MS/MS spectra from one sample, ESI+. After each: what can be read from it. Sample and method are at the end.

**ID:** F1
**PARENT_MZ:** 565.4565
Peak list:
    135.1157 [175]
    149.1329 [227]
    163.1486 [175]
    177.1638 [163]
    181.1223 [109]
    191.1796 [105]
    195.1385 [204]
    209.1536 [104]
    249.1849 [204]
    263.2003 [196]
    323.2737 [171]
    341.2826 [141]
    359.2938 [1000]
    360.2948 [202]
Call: Fragments with one fitting formula: 149.1329 C11H17+, 135.1157 C10H15+. It comes off at 8.9 min.

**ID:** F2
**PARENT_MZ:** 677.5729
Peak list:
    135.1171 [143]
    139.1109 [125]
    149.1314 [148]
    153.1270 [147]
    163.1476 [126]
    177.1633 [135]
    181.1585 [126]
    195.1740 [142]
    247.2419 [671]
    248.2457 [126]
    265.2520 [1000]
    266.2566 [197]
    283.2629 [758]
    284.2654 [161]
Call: Formula candidates: C42H77O6+ (score 0.81, explains 86%). The first would be C42H76O6 as [M+H]+. Under C42H77O6+: fragment formulas: 283.2629 C18H35O2+, 265.2520 C18H33O+, 247.2419 C18H31+, 195.1740 C13H23O+, 181.1585 C12H21O+, 177.1633 C13H21+, 163.1476 C12H19+, 153.1270 C10H17O+, 149.1314 C11H17+, 139.1109 C9H15O+, 135.1171 C10H15+. It comes off at 8.9 min.

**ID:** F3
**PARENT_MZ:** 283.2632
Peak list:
    91.0535 [264] <C7H7+>
    93.0696 [711] <C7H9+>
    95.0852 [573] <C7H11+>
    97.0648 [388] <C6H9O+>
    97.1010 [265] <C7H13+>
    107.0851 [1000] <C8H11+>
    109.1003 [452] <C8H13+>
    111.0800 [303] <C7H11O+>
    121.1001 [856] <C9H13+>
    125.0966 [188] <C8H13O+>
    135.1155 [691] <C10H15+>
    139.1110 [181] <C9H15O+>
    149.1314 [391] <C11H17+>
    163.1473 [174]
Call: Ion C18H35O2+, likely [M+H]+ of C18H34O2; structure open. Likely class: Fatty Acyls. Confidence 0.87. It comes off at 8.9 min.

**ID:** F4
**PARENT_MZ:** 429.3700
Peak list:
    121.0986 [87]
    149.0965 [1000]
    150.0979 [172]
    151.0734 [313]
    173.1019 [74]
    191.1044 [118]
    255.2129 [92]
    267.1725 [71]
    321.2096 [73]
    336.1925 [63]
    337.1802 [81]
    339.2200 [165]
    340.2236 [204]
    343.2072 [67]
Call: Fragments with one fitting formula: 173.1019 C6H13N4O2+. It comes off at 9.0 min.

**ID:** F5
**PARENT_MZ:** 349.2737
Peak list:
    105.0711 [20]
    109.0646 [67] <C7H9O+>
    123.0780 [86]
    135.0796 [27]
    179.0871 [21]
    179.1426 [1000] <C12H19O+>
    180.1456 [137]
    191.1790 [21]
    193.1586 [31]
    291.1609 [23]
    349.2697 [116] <precursor>
Call: Tentatively 12,15-Epoxy-13,14-dimethyleicosa-10,12,14-trienoic acid, CCCCCc1oc(C=CCCCCCCCCC(=O)O)c(C)c1C or a related isomer (C22H36O3, [M+H]+). Confidence 0.51. It comes off at 9.1 min.
Structure candidates for C22H36O3 [M+H]+, most likely first: 12,15-Epoxy-13,14-dimethyleicosa-10,12,14-trienoic acid, CCCCCc1oc(C=CCCCCCCCCC(=O)O)c(C)c1C 0.39; 10-(4-octylfuran-3-yl)dec-8-enoic acid, CCCCCCCCc1cocc1CC=CCCCCCCC(=O)O 0.04; none of these 0.57

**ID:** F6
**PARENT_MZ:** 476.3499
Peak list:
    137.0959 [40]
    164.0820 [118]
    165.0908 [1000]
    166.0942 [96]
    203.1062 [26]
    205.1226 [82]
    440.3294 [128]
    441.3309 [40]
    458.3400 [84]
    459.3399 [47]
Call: Formula candidates: C25H51NO5P+ (score 0.52, explains 71%). The first would be C25H50NO5P as [M+H]+. Under C25H51NO5P+: assigned ions: 458.3400 C25H49NO4P+, 440.3294 C25H47NO3P+, 205.1226 C13H17O2+, 165.0908 C10H13O2+. It comes off at 9.2 min.

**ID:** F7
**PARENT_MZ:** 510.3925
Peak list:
    86.0998 [104]
    104.1082 [710]
    124.9994 [165] <C2H6O4P+>
    181.0261 [167] <C5H10O5P+>
    184.0298 [70]
    184.0730 [1000] <C5H15NO4P+>
    185.0770 [113]
    207.0972 [87]
    240.0968 [128]
    247.0009 [65]
    337.2032 [67]
    507.3261 [77]
    508.3845 [199]
    510.3934 [165] <precursor>
Call: Ion C26H57NO6P+, likely [M+H]+ of C26H56NO6P; structure open. A better scan would help confirm this. Confidence 0.92. It comes off at 9.3 min.

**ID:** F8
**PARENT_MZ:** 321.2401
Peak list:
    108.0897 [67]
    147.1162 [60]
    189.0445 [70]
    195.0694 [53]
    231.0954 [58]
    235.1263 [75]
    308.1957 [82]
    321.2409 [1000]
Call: The ion is C18H34NaO3+. Another ion of the same compound would help confirm this. It comes off at 9.4 min.

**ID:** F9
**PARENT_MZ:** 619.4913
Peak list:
    321.2396 [1000] <C18H34NaO3+>
    322.2430 [199]
    323.2467 [21]
    540.0066 [46]
Call: Best ion formula, uncertain: C36H68NaO6+. Confidence 0.82. It comes off at 9.4 min.

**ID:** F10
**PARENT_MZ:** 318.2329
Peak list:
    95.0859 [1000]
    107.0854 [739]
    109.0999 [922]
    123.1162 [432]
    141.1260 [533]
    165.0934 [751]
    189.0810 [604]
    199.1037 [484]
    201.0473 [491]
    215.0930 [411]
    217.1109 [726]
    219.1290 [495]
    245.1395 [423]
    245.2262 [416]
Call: Fragments with one fitting formula: 107.0854 C8H11+, 95.0859 C7H11+. It comes off at 9.4 min.

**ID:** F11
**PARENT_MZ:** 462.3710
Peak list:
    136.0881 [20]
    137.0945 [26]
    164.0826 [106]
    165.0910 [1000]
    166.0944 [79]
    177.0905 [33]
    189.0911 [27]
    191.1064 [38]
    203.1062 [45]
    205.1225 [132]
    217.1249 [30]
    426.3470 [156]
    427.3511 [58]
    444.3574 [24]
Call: Precursor loses 2 H2O to 426.3470. Formula candidates: C25H53NO4P+ (score 0.89, explains 74%); C27H48N3O3+ (score 0.09, explains 80%). The first would be C25H52NO4P as [M+H]+. It comes off at 9.6 min.

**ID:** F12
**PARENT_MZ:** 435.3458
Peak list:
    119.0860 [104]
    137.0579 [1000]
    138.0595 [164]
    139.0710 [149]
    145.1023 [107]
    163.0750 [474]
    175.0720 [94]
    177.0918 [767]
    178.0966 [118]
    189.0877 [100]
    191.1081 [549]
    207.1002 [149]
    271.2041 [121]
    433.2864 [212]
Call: Best ion formula, uncertain: C27H47O4+. A better scan would help confirm this. It comes off at 9.6 min.

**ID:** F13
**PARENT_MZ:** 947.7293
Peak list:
    165.0934 [26]
    321.2745 [50] <C19H38NaO2+>
    483.3383 [44]
    484.3514 [1000]
    485.3569 [860] <C29H50NaO4+>
    486.3587 [234]
    487.3655 [34]
Call: Best ion formula, uncertain: C58H100NaO8+. Another ion of the same compound would help confirm this. Confidence 0.72. It comes off at 9.7 min.

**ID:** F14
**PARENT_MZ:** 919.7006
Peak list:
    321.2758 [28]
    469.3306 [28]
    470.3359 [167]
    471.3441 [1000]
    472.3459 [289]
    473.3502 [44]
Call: Best ion formula, uncertain: C56H96NaO8+. Confidence 0.79. It comes off at 10.0 min.

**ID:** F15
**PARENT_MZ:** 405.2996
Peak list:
    123.0789 [46]
    150.0676 [65]
    151.0749 [1000] <C9H11O2+>
    152.0790 [116]
    177.0906 [40] <C11H13O2+>
    191.1065 [175] <C12H15O2+>
    192.1084 [29]
    205.1221 [49] <C13H17O2+>
Call: Tentatively 11'-Carboxy-gamma-chromanol, Cc1c(O)cc2c(c1C)OC(C)(CCCC(C)CCCC(C)CCC(=O)O)CC2 or a related isomer (C25H40O4, [M+H]+). Likely class: Prenol lipids. Confidence 0.52. It comes off at 10.1 min.
Structure candidates for C25H40O4 [M+H]+, most likely first: 11'-Carboxy-gamma-chromanol, Cc1c(O)cc2c(c1C)OC(C)(CCCC(C)CCCC(C)CCC(=O)O)CC2 0.46; none of these 0.54

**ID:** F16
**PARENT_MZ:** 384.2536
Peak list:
    103.0529 [52]
    131.0484 [148] <C9H7O+>
    132.0552 [43]
    135.0439 [1000] <C8H7O2+>
    136.0475 [85]
    151.0748 [36]
    157.0633 [48]
    161.0627 [136]
    173.0621 [48]
    175.0748 [62] <C11H11O2+>
    176.0809 [38]
    187.0715 [43]
    191.1015 [48]
    384.2538 [80] <precursor>
Call: The ion is C24H34NO3+. A better scan would help confirm this. Confidence 0.98. It comes off at 10.1 min.

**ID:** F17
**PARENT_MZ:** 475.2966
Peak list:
    149.0911 [50]
    165.0929 [131]
    170.9399 [46]
    179.1041 [48]
    183.9118 [45]
    196.9154 [53]
    205.1276 [48]
    214.9249 [59]
    251.0460 [1000] <C12H12O4P+>
    252.0493 [168]
    307.1095 [778] <C16H20O4P+>
    308.1149 [172]
    363.1706 [542] <C20H28O4P+>
    364.1667 [134]
Call: Ion C28H44O4P+, likely [M+H]+ of C28H43O4P; structure open. Confidence 0.88. It comes off at 10.2 min.
Structure candidates for C28H43O4P [M+H]+, most likely first: bis(2,4-ditert-butylphenyl) hydrogen phosphate, CC(C)(C)c1ccc(OP(=O)(O)Oc2ccc(C(C)(C)C)cc2C(C)(C)C)c(C(C)(C)C)c1 0.30; bis(2,6-ditert-butylphenyl) hydrogen phosphate, CC(C)(C)c1cccc(C(C)(C)C)c1OP(=O)(O)Oc1c(C(C)(C)C)cccc1C(C)(C)C 0.07; CC(C)(C)CC(C)(C)c1ccc(OP(=O)(O)Oc2ccc(C(C)(C)CC(C)(C)C)cc2)cc1 0.04; bis(3,5-ditert-butylphenyl) hydrogen phosphate, CC(C)(C)c1cc(OP(=O)(O)Oc2cc(C(C)(C)C)cc(C(C)(C)C)c2)cc(C(C)(C)C)c1 0.03; none of these 0.56

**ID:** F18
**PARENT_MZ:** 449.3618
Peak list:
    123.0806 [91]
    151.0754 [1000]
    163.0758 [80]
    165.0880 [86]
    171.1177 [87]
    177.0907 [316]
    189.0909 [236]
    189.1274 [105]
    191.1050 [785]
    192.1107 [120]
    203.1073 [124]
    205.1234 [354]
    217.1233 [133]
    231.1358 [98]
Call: Fragments with one fitting formula: 151.0754 C9H11O2+, 123.0806 C8H11O+. It comes off at 10.2 min.

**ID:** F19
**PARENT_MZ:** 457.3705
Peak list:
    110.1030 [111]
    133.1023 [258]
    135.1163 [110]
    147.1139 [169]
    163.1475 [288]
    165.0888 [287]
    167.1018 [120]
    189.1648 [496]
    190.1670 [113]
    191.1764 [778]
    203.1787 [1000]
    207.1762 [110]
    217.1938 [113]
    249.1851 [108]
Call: Best ion formula, uncertain: C30H49O3+. Another ion of the same compound would help confirm this. It comes off at 10.4 min.

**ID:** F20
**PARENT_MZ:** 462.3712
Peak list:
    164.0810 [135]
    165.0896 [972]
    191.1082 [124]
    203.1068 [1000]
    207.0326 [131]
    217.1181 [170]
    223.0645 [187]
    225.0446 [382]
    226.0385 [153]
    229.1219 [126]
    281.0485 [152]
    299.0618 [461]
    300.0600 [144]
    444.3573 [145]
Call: No annotation. It comes off at 10.5 min.

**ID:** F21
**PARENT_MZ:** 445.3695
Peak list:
    137.0958 [81] <C9H13O+>
    149.0959 [22]
    165.0904 [1000] <C10H13O2+>
    166.0933 [107]
    177.0918 [49]
    189.0922 [41]
    203.1066 [146] <C13H15O2+>
    217.1215 [23]
    231.1379 [27]
Call: Ion C29H49O3+, likely [M+H]+ of C29H48O3; structure open. Likely class: Prenol lipids. Confidence 0.89. It comes off at 10.5 min.
Structure candidates for C29H48O3 [M+H]+, most likely first: Cc1c(C)c2c(c(C)c1O)CCC(C)(CCCC(C)CCCC(C)CCCC(C)C=O)O2 (in silico) 0.09; Cc1c(C)c2c(c(C)c1O)CCC(C)(CCCC(C)CCCC(C)CCCC1(C)CO1)O2 (in silico) 0.04; Cc1c(C)c2c(c(C)c1O)CC(=O)C(C)(CCCC(C)CCCC(C)CCCC(C)C)O2 0.03; none of these 0.84

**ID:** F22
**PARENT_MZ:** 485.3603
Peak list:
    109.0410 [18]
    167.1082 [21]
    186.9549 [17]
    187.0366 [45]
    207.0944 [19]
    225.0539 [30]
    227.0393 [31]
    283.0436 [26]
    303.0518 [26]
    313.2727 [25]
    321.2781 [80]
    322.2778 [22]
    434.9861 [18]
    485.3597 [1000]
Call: Best ion formula, uncertain: C29H50NaO4+. Another ion of the same compound would help confirm this. It comes off at 10.5 min.

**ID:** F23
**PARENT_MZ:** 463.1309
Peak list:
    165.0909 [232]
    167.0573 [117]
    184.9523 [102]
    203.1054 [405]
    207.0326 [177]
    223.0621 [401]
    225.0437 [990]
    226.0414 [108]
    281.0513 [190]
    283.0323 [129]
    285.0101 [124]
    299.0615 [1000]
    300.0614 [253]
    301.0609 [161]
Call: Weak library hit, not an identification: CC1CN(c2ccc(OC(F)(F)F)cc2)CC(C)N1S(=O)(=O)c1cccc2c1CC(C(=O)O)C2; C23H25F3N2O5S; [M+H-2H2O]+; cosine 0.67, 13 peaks. It comes off at 10.6 min.

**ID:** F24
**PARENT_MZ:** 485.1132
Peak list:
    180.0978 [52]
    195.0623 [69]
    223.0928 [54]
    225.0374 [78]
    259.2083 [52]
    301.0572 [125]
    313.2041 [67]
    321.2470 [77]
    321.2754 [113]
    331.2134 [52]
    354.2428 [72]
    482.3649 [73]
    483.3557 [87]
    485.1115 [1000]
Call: The ion is C23H21F3N2NaO3S+. Another ion of the same compound would help confirm this. It comes off at 10.6 min.

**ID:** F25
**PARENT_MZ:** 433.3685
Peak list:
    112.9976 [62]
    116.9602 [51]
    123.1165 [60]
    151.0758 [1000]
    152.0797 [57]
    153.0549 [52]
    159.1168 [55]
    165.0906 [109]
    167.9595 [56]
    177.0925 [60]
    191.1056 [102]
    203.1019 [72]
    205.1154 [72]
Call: Fragments with one fitting formula: 159.1168 C12H15+, 153.0549 C8H9O3+, 123.1165 C9H15+. It comes off at 10.6 min.

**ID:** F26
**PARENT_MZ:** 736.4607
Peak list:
    162.0178 [160]
    165.0904 [616] <C10H13O2+>
    179.0454 [590] <C8H7N2O3+>
    180.0492 [78]
    184.0708 [179] <C7H10N3O3+>
    189.0327 [128]
    233.0574 [247]
    245.0572 [117]
    291.0662 [70]
    308.0903 [1000]
    309.0876 [87] <C17H13N2O4+>
    310.0904 [90]
    427.3544 [75]
    605.4050 [69]
Call: Ion C39H66N3O8S+, likely [M+H]+ of C39H65N3O8S; structure open. Confidence 0.88. It comes off at 10.7 min.

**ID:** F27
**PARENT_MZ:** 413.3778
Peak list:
    105.0711 [36]
    121.1000 [22]
    149.0961 [1000] <C10H13O+>
    150.0992 [104]
    151.0716 [24]
    171.1160 [25]
    174.1048 [57]
    175.1114 [92] <C12H15O+>
    188.1191 [37]
    189.1267 [583] <C13H17O+>
    190.1293 [84]
    191.1069 [28]
    203.1421 [71] <C14H19O+>
    205.1255 [31]
Call: Tentatively alpha-Tocopherol, Cc1c(C)c2c(c(C)c1O)CCC(C)(CCCC(C)CCCC(C)CCCC(C)C)O2 or a related isomer (C29H50O2, [M+H-H2O]+). Confidence 0.51. It comes off at 11.0 min.
Structure candidates, most likely first: alpha-Tocopherol, Cc1c(C)c2c(c(C)c1O)CCC(C)(CCCC(C)CCCC(C)CCCC(C)C)O2 as [M+H-H2O]+ 0.51; 2,5,7,8-tetramethyl-2-(4,8,12-trimethyltridecyl)chromene, Cc1cc(C)c2c(c1C)OC(C)(CCCC(C)CCCC(C)CCCC(C)C)C=C2 as [M+H]+ (in silico) 0.04; 2-hexadecyl-2,5,7,8-tetramethyl-3,4-dihydrochromen-6-ol, CCCCCCCCCCCCCCCCC1(C)CCc2c(C)c(O)c(C)c(C)c2O1 as [M+H-H2O]+ 0.03; Cc1cc(C)c2c(c1C)OC(C)(CCCC(C)CCCC(C)CCCC(C)C)C(O)C2 as [M+H-H2O]+ 0.03; Cc1c(C)c2c(c(C)c1O)CC(C)(CCCC(C)CCCC(C)CCCC(C)C)OC2 as [M+H-H2O]+ 0.03; none of these 0.36

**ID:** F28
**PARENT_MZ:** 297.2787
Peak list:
    91.0539 [281] <C7H7+>
    93.0696 [681] <C7H9+>
    95.0856 [391] <C7H11+>
    97.0646 [433] <C6H9O+>
    97.1018 [509] <C7H13+>
    107.0850 [931] <C8H11+>
    109.0999 [460] <C8H13+>
    111.0803 [358] <C7H11O+>
    111.1159 [194] <C8H15+>
    121.1009 [812] <C9H13+>
    135.1156 [1000] <C10H15+>
    149.1310 [465]
    247.2437 [193]
    265.2529 [296] <C18H33O+ (loss of CH4O)>
Call: Ion C19H37O2+, likely [M+H]+ of C19H36O2; structure open. Confidence 0.81. It comes off at 11.2 min.

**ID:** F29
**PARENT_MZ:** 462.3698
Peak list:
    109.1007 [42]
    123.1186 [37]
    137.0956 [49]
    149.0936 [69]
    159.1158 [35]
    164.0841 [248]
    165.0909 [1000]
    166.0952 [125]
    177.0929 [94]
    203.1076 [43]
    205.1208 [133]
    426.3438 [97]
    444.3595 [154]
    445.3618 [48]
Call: Formula candidates: C27H48N3O3+ (score 0.90, explains 55%). The first would be C27H47N3O3 as [M+H]+. Under C27H48N3O3+: peaks explained: 444.3595 C27H46N3O2+, 205.1208 C13H17O2+, 165.0909 C10H13O2+, 137.0956 C9H13O+, 109.1007 C8H13+. It comes off at 11.2 min.

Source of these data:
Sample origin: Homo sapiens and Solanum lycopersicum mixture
Acquired on: maXis
Material: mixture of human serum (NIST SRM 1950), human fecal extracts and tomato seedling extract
Serum percent: 75
Extract: 70/30 methanol/water, SPE Oasis HLB
Dataset: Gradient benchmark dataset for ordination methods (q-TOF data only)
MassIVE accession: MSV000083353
